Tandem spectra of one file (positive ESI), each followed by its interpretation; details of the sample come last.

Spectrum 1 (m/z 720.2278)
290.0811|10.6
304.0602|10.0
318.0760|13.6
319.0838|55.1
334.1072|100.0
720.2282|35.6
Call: Formula candidates: C37H38NO14+ 0.43. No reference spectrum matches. Energy setting: 27.5.

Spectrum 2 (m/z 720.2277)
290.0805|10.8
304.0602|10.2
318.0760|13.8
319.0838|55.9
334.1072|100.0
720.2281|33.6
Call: Formula candidates: C37H38NO14+ 0.41. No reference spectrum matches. Energy setting: 27.5.

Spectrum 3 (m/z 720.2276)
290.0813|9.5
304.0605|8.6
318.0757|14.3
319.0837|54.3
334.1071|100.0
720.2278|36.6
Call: Formula candidates: C37H38NO14+ 0.36. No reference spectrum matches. Energy setting: 27.5.

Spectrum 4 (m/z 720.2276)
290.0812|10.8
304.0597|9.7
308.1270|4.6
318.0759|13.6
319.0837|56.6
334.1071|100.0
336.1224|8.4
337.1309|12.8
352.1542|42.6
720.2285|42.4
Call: Formula candidates: C37H38NO14+ 0.36. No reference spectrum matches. Energy setting: 27.5.

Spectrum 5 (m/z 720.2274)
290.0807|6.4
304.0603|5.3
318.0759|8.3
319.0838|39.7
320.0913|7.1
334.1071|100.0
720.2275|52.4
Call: Formula candidates: C37H38NO14+ 0.21. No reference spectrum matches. Energy setting: 27.5.

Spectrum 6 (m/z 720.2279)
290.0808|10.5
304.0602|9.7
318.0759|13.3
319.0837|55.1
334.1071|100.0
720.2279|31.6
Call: Formula candidates: C37H38NO14+ 0.46. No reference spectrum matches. Energy setting: 27.5.

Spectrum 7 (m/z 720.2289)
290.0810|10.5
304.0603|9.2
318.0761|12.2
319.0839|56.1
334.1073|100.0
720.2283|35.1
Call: Formula candidates: C37H38NO14+ 0.53. Assuming C37H38NO14+: fragments: 334.1073 C20H16NO4+, 318.0761 C19H12NO4+, 304.0603 C18H10NO4+, 290.0810 C18H12NO3+. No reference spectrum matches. Energy setting: 27.5.

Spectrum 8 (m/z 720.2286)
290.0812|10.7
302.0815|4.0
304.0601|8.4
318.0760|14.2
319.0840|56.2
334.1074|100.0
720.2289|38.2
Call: Formula candidates: C37H38NO14+ 0.54. Assuming C37H38NO14+: fragments: 334.1074 C20H16NO4+, 318.0760 C19H12NO4+, 304.0601 C18H10NO4+, 302.0815 C19H12NO3+, 290.0812 C18H12NO3+. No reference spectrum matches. Energy setting: 27.5.

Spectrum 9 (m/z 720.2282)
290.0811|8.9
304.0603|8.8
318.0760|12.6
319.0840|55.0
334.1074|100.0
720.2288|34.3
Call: Formula candidates: C37H38NO14+ 0.55. Assuming C37H38NO14+: assigned ions: 334.1074 C20H16NO4+, 318.0760 C19H12NO4+, 304.0603 C18H10NO4+, 290.0811 C18H12NO3+. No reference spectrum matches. Energy setting: 27.5.

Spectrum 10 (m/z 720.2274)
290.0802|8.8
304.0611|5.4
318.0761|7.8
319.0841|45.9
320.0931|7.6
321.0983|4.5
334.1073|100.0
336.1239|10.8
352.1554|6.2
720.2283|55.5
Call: Formula candidates: C37H38NO14+ 0.30. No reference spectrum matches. Energy setting: 27.5.

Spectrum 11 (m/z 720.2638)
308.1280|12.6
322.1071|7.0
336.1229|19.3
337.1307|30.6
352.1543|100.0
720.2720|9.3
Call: Formula candidates: C38H42NO13+ 0.22. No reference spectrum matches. Energy setting: 27.5.

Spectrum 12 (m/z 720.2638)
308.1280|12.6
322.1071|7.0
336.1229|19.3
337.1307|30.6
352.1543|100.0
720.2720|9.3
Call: Formula candidates: C38H42NO13+ 0.22. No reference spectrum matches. Energy setting: 27.5.

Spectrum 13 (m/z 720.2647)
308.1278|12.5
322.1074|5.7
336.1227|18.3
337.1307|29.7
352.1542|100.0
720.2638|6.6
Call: Formula candidates: C38H42NO13+ 0.55. Assuming C38H42NO13+: main product ions: 352.1542 C21H22NO4+, 336.1227 C20H18NO4+, 322.1074 C19H16NO4+, 308.1278 C19H18NO3+. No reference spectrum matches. Energy setting: 27.5.

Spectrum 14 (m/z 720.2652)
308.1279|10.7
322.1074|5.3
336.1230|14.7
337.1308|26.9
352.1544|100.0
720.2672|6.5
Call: Formula candidates: C38H42NO13+ 0.53. Assuming C38H42NO13+: main product ions: 352.1544 C21H22NO4+, 336.1230 C20H18NO4+, 322.1074 C19H16NO4+, 308.1279 C19H18NO3+. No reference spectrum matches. Energy setting: 27.5.

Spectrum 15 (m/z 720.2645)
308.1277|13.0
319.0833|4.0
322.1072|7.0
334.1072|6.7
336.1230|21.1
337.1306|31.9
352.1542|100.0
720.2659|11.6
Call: Formula candidates: C38H42NO13+ 0.53. Assuming C38H42NO13+: main product ions: 352.1542 C21H22NO4+, 336.1230 C20H18NO4+, 334.1072 C20H16NO4+, 322.1072 C19H16NO4+, 308.1277 C19H18NO3+. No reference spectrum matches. Energy setting: 27.5.

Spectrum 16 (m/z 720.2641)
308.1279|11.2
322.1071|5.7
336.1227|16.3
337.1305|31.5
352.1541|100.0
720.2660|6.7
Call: Formula candidates: C38H42NO13+ 0.43. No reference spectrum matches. Energy setting: 27.5.

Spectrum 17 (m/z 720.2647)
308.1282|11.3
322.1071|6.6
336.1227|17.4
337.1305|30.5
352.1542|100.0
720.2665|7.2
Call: Formula candidates: C38H42NO13+ 0.54. Assuming C38H42NO13+: main product ions: 352.1542 C21H22NO4+, 336.1227 C20H18NO4+, 322.1071 C19H16NO4+, 308.1282 C19H18NO3+. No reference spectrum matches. Energy setting: 27.5.

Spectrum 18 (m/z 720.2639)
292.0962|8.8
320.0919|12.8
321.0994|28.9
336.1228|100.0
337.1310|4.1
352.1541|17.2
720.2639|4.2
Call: Formula candidates: C38H42NO13+ 0.37; C36H43NNaO13+ 0.18. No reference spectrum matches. Energy setting: 27.5.

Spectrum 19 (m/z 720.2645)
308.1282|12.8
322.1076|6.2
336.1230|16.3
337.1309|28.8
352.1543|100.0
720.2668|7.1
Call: Formula candidates: C38H42NO13+ 0.55. Assuming C38H42NO13+: fragment formulas: 352.1543 C21H22NO4+, 336.1230 C20H18NO4+, 322.1076 C19H16NO4+, 308.1282 C19H18NO3+. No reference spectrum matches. Energy setting: 27.5.

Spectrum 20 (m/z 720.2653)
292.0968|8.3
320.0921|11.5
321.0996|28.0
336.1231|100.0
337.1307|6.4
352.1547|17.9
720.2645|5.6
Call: Formula candidates: C38H42NO13+ 0.55. Assuming C38H42NO13+: assigned ions: 352.1547 C21H22NO4+, 336.1231 C20H18NO4+, 320.0921 C19H14NO4+, 292.0968 C18H14NO3+. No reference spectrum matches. Energy setting: 27.5.

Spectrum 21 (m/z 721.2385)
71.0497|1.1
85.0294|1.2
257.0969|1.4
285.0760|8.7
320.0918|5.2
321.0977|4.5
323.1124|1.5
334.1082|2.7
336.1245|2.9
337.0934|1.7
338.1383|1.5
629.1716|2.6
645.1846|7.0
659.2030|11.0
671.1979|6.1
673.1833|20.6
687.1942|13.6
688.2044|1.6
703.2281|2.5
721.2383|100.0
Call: Precursor loses H2O to 703.2281. By mass alone: 71.0497 C4H7O+. No formula scored well. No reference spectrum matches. Energy setting: 27.5.

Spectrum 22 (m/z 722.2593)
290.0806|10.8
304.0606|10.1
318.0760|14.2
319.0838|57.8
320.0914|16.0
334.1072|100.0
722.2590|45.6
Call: Formula candidates: C41H40NO11+ 0.54. Top candidate: [M+H]+ of C41H39NO11. Assuming C41H40NO11+: main product ions: 334.1072 C20H16NO4+, 320.0914 C19H14NO4+, 318.0760 C19H12NO4+, 304.0606 C18H10NO4+, 290.0806 C18H12NO3+. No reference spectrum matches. Energy setting: 27.5.

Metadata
Study organism: Coptis chinensis
MS platform: Q Exactive
Data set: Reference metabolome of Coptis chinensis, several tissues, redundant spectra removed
